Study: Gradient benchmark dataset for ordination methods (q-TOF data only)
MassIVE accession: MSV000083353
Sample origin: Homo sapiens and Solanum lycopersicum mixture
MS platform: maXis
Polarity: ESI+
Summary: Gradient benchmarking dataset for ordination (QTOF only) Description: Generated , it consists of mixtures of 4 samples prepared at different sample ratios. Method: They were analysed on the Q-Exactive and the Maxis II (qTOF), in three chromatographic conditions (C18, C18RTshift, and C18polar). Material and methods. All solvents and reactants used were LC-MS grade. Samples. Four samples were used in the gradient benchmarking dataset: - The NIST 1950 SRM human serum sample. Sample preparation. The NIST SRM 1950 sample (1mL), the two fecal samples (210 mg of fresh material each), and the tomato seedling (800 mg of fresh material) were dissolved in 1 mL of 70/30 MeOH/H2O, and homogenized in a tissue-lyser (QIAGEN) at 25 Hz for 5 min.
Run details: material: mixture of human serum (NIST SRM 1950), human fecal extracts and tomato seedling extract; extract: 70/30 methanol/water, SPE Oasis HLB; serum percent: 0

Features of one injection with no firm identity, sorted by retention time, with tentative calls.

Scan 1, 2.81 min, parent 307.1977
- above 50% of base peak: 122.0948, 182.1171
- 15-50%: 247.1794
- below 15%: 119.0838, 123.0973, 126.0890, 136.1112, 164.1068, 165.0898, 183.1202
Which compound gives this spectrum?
Best ion formula, uncertain: C17H27N2O3+.
Assigned peaks: m/z 122.0948 C8H12N+ | m/z 136.1112 C9H14N+ | m/z 164.1068 C10H14NO+ | m/z 182.1171 C10H16NO2+ | m/z 247.1794 C15H23N2O+ loss of C2H4O2

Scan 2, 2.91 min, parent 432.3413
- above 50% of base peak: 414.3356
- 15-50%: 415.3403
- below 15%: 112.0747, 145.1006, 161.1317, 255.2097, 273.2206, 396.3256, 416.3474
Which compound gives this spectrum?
[M+H]+ of C27H45NO3; a weak lead is CC1CNC2C(C)C3C(CC4C5CCC6CC(O)CCC6(C)C5CCC43C)OC2(O)C1 or something close to it.
Possible structures for C27H45NO3 [M+H]+ (probability): CC1CNC2C(C)C3C(CC4C5CCC6CC(O)CCC6(C)C5CCC43C)OC2(O)C1 0.19 | CC1CNC2(CC1O)OC1CC3C4CCC5CC(O)CCC5(C)C4CCC3(C)C1C2C 0.06 | Peimine, CC1CCC2N(C1)CC1C3CC4C(CC(O)C5CC(O)CCC54C)C3CCC1C2(C)O 0.03 | not listed 0.72
Assigned peaks: m/z 112.0747 C6H10NO+ | m/z 161.1317 C12H17+ | m/z 255.2097 C19H27+ | m/z 273.2206 C19H29O+ | m/z 414.3356 C27H44NO2+ loss of H2O

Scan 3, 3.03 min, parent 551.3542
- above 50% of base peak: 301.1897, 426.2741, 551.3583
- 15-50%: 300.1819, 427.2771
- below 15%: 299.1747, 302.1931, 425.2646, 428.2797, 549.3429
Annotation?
Best ion formula, uncertain: C32H47N4O4+.
Assigned peaks: m/z 425.2646 C27H37O4+ | m/z 551.3583 C32H47N4O4+ (precursor)

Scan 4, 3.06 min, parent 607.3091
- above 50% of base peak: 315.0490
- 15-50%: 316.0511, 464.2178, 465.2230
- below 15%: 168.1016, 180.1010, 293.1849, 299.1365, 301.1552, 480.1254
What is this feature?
Ion C33H43N4O7+, likely [M+H]+ of C33H42N4O7; structure open.
Assigned peaks: m/z 168.1016 C9H14NO2+ | m/z 180.1010 C10H14NO2+ | m/z 465.2230 C28H33O6+

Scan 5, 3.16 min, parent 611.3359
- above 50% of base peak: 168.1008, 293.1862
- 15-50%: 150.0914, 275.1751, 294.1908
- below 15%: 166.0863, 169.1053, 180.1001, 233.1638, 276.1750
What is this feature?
Ion C33H47N4O7+, likely [M+H]+ of C33H46N4O7; structure open.
Assigned peaks: m/z 150.0914 C9H12NO+ | m/z 166.0863 C9H12NO2+ | m/z 168.1008 C9H14NO2+ | m/z 233.1638 C14H21N2O+ | m/z 275.1751 C16H23N2O2+ | m/z 276.1750 C20H22N+ | m/z 293.1862 C16H25N2O3+

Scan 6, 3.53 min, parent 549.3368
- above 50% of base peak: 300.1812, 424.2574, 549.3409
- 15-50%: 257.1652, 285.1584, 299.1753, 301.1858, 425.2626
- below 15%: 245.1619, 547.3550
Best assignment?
Best ion formula, uncertain: C32H45N4O4+.
Assigned peaks: m/z 257.1652 C16H21N2O+ | m/z 299.1753 C18H23N2O2+ | m/z 424.2574 C25H34N3O3+ | m/z 549.3409 C32H45N4O4+ (precursor)

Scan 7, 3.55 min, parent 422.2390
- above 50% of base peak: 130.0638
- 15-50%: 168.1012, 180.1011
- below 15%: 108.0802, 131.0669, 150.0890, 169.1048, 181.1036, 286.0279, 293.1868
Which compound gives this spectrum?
Ion C25H32N3O3+, likely [M+H]+ of C25H31N3O3; structure open.
Assigned peaks: m/z 108.0802 C7H10N+ | m/z 130.0638 C9H8N+ | m/z 168.1012 C9H14NO2+ | m/z 180.1011 C10H14NO2+

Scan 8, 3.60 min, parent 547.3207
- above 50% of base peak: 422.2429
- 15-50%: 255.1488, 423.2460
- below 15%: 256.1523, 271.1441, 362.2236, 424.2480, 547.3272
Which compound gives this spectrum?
Ion C32H43N4O4+, likely [M+H]+ of C32H42N4O4; structure open.
Assigned peaks: m/z 255.1488 C16H19N2O+ | m/z 547.3272 C32H43N4O4+ (precursor)

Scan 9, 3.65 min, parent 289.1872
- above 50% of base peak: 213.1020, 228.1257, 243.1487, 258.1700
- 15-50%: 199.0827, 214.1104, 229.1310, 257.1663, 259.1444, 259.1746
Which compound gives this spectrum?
Ion C17H25N2O2+, likely [M+H]+ of C17H24N2O2; structure open.
Assigned peaks: m/z 243.1487 C15H19N2O+ loss of C2H6O | m/z 257.1663 C16H21N2O+ loss of CH4O | m/z 259.1444 C15H19N2O2+ loss of C2H6

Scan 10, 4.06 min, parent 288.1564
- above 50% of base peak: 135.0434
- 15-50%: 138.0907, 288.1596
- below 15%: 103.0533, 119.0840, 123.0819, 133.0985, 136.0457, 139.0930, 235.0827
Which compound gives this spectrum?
Likely Piperanine, O=C(C=CCCc1ccc2c(c1)OCO2)N1CCCCC1 (C17H21NO3, [M+H]+). Likely class: Benzodioxoles.
Possible structures for C17H21NO3 [M+H]+ (probability): Piperanine, O=C(C=CCCc1ccc2c(c1)OCO2)N1CCCCC1 0.82 | not listed 0.18
Assigned peaks: m/z 123.0819 C8H11O+ | m/z 135.0434 C8H7O2+ methylenedioxybenzyl or methoxybenzoyl | m/z 138.0907 C8H12NO+ (piece *C=CC(=O)N1CCCCC1) | m/z 288.1596 C17H22NO3+ (precursor)

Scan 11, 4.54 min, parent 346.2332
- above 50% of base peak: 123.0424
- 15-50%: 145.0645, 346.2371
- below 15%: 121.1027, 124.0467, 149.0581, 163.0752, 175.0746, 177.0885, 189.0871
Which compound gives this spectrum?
Best ion formula, uncertain: C21H32NO3+.
Assigned peaks: m/z 121.1027 C9H13+ | m/z 123.0424 C7H7O2+ | m/z 145.0645 C10H9O+ | m/z 149.0581 C9H9O2+ | m/z 163.0752 C10H11O2+ | m/z 175.0746 C11H11O2+ | m/z 346.2371 C21H32NO3+ (precursor)

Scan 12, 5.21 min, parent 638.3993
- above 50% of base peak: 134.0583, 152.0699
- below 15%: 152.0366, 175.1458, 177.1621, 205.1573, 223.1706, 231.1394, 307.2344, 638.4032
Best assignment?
[M+H]+ of C38H55NO7; a weak lead is CNc1ccccc1C(=O)OC1CC2(C)C(O)CC3(C)C(C(=O)CC4C5(C)CCC(O)C(C)(CO)C5CCC43C)C2CC1(C)C=O or something close to it.
Possible structures for C38H55NO7 [M+H]+ (probability): CNc1ccccc1C(=O)OC1CC2(C)C(O)CC3(C)C(C(=O)CC4C5(C)CCC(O)C(C)(CO)C5CCC43C)C2CC1(C)C=O 0.26 | CNc1ccccc1C(=O)OC1CC2(C)C(O)CC3(C)C4(C)CCC5C(C)(CO)C(O)CCC5(C)C4CC4OC43C2CC1(C)C=O 0.18 | not listed 0.56
Assigned peaks: m/z 134.0583 C8H8NO+ | m/z 152.0699 C8H10NO2+ | m/z 177.1621 C13H21+ | m/z 205.1573 C14H21O+ | m/z 223.1706 C14H23O2+ | m/z 231.1394 C15H19O2+ | m/z 638.4032 C38H56NO7+ (precursor)

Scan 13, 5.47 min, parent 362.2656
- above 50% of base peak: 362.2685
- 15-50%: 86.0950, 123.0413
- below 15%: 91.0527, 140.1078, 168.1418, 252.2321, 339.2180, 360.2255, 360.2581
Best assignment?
Best ion formula, uncertain: C22H36NO3+. A better scan would help confirm this.
Assigned peaks: m/z 86.0950 C5H12N+ | m/z 91.0527 C7H7+ | m/z 140.1078 C8H14NO+ | m/z 252.2321 C16H30NO+ | m/z 362.2685 C22H36NO3+ (precursor)

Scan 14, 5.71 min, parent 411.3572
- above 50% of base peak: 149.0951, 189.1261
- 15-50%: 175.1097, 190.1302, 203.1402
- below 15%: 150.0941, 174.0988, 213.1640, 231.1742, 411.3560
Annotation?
A weak lead: FA 18:1 amide of lysine, C24H46N2O3, [M+H]+. A better scan would help confirm this.
Assigned peaks: m/z 149.0951 C10H13O+ | m/z 189.1261 C13H17O+ | m/z 203.1402 C9H19N2O3+ | m/z 213.1640 C16H21+ | m/z 411.3560 C24H47N2O3+ (precursor)

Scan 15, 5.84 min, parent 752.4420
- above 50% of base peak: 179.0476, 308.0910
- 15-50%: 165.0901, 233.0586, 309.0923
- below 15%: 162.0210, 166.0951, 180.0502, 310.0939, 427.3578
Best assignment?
Ion C39H66N3O9S+, likely [M+H]+ of C39H65N3O9S; structure open.
Assigned peaks: m/z 162.0210 C5H8NO3S+ | m/z 165.0901 C10H13O2+

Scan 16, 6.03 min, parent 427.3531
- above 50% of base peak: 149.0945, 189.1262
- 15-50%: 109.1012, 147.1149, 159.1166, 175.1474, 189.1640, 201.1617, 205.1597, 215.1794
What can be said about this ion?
Ion C29H47O2+, likely [M+H]+ of C29H46O2; structure open.
Assigned peaks: m/z 109.1012 C8H13+ | m/z 147.1149 C11H15+ | m/z 149.0945 C10H13O+ | m/z 159.1166 C12H15+ | m/z 175.1474 C13H19+ | m/z 189.1262 C13H17O+ | m/z 189.1640 C14H21+ | m/z 201.1617 C15H21+ | m/z 205.1597 C14H21O+ | m/z 215.1794 C16H23+

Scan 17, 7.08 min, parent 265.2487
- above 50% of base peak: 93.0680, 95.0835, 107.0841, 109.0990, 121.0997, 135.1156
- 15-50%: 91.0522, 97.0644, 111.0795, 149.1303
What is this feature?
Best ion formula, uncertain: C16H34NaO+. Another ion of the same compound would help confirm this.

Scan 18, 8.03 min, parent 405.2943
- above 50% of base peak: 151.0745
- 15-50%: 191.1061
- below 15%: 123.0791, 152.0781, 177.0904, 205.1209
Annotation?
[M+H]+ of C25H40O4; a weak lead is 11'-Carboxy-gamma-chromanol, Cc1c(O)cc2c(c1C)OC(C)(CCCC(C)CCCC(C)CCC(=O)O)CC2 or something close to it.
Possible structures for C25H40O4 [M+H]+ (probability): 11'-Carboxy-gamma-chromanol, Cc1c(O)cc2c(c1C)OC(C)(CCCC(C)CCCC(C)CCC(=O)O)CC2 0.41 | not listed 0.59
Assigned peaks: m/z 123.0791 C8H11O+ | m/z 151.0745 C9H11O2+ | m/z 191.1061 C12H15O2+

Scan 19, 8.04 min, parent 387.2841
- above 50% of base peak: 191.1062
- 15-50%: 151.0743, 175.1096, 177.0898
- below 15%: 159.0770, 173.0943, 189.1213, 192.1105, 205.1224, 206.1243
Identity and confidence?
Best ion formula, uncertain: C25H39O3+.
Assigned peaks: m/z 151.0743 C9H11O2+ | m/z 173.0943 C12H13O+ | m/z 175.1096 C12H15O+ | m/z 177.0898 C11H13O2+ | m/z 191.1062 C12H15O2+ | m/z 205.1224 C13H17O2+

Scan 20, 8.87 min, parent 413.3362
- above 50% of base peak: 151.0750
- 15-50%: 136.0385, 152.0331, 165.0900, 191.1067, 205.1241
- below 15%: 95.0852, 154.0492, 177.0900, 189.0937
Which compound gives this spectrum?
Best ion formula, uncertain: C28H45O2+.
Possible structures for C28H44O2 [M+H]+ (probability): CC(C)=CCCC(C)CCCC(C)=CCCC1(C)CCc2cc(O)c(C)c(C)c2O1 0.36 | CC(=CCCC1(C)CCc2c(C)c(O)cc(C)c2O1)CCC=C(C)CCCC(C)C 0.09 | not listed 0.55
Assigned peaks: m/z 95.0852 C7H11+ | m/z 151.0750 C9H11O2+ | m/z 165.0900 C10H13O2+ | m/z 177.0900 C11H13O2+ | m/z 191.1067 C12H15O2+ | m/z 205.1241 C13H17O2+

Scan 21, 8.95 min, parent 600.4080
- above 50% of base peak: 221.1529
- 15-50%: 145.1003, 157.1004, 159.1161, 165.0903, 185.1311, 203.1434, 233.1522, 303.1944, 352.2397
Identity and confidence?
A weak lead: LPC 24:4, C32H58NO7P, [M+H]+. A better scan would help confirm this.
Assigned peaks: m/z 145.1003 C11H13+ | m/z 157.1004 C12H13+ | m/z 159.1161 C12H15+ | m/z 165.0903 C10H13O2+ | m/z 185.1311 C14H17+ | m/z 203.1434 C14H19O+ | m/z 221.1529 C14H21O2+ | m/z 233.1522 C15H21O2+ | m/z 303.1944 C19H27O3+

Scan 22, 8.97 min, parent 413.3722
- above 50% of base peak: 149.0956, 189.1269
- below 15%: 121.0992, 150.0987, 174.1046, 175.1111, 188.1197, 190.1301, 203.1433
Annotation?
Likely alpha-Tocopherol, Cc1c(C)c2c(c(C)c1O)CCC(C)(CCCC(C)CCCC(C)CCCC(C)C)O2 or a close isomer (C29H50O2, [M+H-H2O]+). Likely class: Prenol lipids.
Possible structures (probability): alpha-Tocopherol, Cc1c(C)c2c(c(C)c1O)CCC(C)(CCCC(C)CCCC(C)CCCC(C)C)O2 as [M+H-H2O]+ 0.31 | 2,5,7,8-tetramethyl-2-(4,8,12-trimethyltridecyl)chromene, Cc1cc(C)c2c(c1C)OC(C)(CCCC(C)CCCC(C)CCCC(C)C)C=C2 as [M+H]+ (in silico) 0.04 | 2-hexadecyl-2,5,7,8-tetramethyl-3,4-dihydrochromen-6-ol, CCCCCCCCCCCCCCCCC1(C)CCc2c(C)c(O)c(C)c(C)c2O1 as [M+H-H2O]+ 0.03 | Cc1cc(C)c2c(c1C)OC(C)(CCCC(C)CCCC(C)CCCC(C)C)C(O)C2 as [M+H-H2O]+ 0.03 | Cc1c(C)c2c(c(C)c1O)CC(C)(CCCC(C)CCCC(C)CCCC(C)C)OC2 as [M+H-H2O]+ 0.03 | not listed 0.56
Assigned peaks: m/z 121.0992 C9H13+ | m/z 149.0956 C10H13O+ | m/z 175.1111 C12H15O+ | m/z 189.1269 C13H17O+ | m/z 203.1433 C14H19O+

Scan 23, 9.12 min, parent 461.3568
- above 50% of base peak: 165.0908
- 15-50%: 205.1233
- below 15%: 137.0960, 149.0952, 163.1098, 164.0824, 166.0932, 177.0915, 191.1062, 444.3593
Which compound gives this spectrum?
Ion C29H49O4+, likely [M+H]+ of C29H48O4; structure open. Likely class: Prenol lipids.
Possible structures for C29H48O4 [M+H]+ (probability): 13'-carboxy-alpha-tocopherol, Cc1c(C)c2c(c(C)c1O)CCC(C)(CCCC(C)CCCC(C)CCCC(C)C(=O)O)O2 0.30 | Cc1c(C)c2c(c(C)c1OCCCCC(=O)O)CCC(C)(CCCC(C)CCCC(C)C)O2 0.03 | not listed 0.67
Assigned peaks: m/z 149.0952 C10H13O+ | m/z 163.1098 C11H15O+ | m/z 165.0908 C10H13O2+ | m/z 177.0915 C11H13O2+ | m/z 191.1062 C12H15O2+ | m/z 205.1233 C13H17O2+

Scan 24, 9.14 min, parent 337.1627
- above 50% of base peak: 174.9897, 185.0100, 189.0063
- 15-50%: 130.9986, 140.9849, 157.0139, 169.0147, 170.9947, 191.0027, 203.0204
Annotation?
Likely metal adduct ion.

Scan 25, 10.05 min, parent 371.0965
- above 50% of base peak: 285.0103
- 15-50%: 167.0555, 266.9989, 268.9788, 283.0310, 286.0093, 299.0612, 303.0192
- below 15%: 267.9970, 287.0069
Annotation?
Likely siloxane background ion.

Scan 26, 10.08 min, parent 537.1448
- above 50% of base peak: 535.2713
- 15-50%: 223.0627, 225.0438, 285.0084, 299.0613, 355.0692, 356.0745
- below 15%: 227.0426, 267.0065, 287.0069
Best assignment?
Likely siloxane background ion.

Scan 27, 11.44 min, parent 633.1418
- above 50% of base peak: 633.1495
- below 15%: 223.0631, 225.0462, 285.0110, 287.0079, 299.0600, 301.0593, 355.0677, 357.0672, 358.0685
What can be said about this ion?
Ion C27H30NaO16+, likely [M+Na]+ of C27H30O16; structure open. Another ion of the same compound would help confirm this.
Assigned peaks: m/z 285.0110 C7H9O12+ | m/z 633.1495 C27H30NaO16+ (precursor)

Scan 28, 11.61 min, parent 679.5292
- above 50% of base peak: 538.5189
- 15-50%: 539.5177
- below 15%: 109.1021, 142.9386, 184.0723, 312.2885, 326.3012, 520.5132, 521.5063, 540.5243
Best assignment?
Likely inorganic or metal-containing ion.

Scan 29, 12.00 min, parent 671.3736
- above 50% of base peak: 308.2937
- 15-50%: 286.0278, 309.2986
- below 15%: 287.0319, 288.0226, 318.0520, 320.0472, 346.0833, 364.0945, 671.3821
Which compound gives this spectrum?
Best ion formula, uncertain: C38H56ClN2O6+.
Possible structures for C38H55ClN2O6 [M+H]+ (probability): CCCCCCCCC=CCCCCCCCC(=O)NCCOCc1nc(C)c(C(=O)OC)c(-c2ccccc2Cl)c1C(=O)OCC (in silico) 0.21 | not listed 0.79
Assigned peaks: m/z 308.2937 C20H38NO+ | m/z 671.3821 C38H56ClN2O6+ (precursor)

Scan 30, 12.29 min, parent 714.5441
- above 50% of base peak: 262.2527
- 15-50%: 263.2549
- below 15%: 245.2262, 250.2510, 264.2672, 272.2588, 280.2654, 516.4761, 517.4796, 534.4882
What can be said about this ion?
Ion C40H76NO9+, likely [M+H]+ of C40H75NO9; structure open. Likely class: Sphingolipids.
Assigned peaks: m/z 245.2262 C18H29+ | m/z 250.2510 C17H32N+ | m/z 262.2527 C18H32N+ | m/z 264.2672 C18H34N+ | m/z 272.2588 C16H34NO2+ | m/z 280.2654 C18H34NO+ | m/z 516.4761 C34H62NO2+ | m/z 534.4882 C34H64NO3+
